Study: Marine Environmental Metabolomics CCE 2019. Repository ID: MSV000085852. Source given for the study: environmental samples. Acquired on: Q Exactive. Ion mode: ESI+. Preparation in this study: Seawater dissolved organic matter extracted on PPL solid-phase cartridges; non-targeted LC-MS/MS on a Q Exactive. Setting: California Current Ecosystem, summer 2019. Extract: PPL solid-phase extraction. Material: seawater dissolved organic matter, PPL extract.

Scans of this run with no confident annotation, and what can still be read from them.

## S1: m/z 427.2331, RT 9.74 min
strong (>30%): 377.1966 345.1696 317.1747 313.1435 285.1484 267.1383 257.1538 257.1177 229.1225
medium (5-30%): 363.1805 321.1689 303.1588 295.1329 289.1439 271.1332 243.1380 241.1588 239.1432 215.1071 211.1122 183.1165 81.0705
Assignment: Ion formula probably C22H35O8+. Estimated probability 0.75.

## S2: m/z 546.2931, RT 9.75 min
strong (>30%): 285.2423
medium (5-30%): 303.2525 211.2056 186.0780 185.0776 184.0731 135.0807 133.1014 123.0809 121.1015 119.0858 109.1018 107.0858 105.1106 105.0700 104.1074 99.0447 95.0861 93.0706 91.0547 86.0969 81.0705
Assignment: Ion formula probably C23H48NO11S+. Estimated probability 0.54.

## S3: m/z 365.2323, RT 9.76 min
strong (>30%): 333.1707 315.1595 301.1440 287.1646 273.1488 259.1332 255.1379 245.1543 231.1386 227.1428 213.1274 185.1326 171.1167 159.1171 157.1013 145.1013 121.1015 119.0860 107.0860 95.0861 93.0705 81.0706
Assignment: Ion C21H33O5+, likely [M+H]+ of C21H32O5; structure open. Estimated probability 0.78.
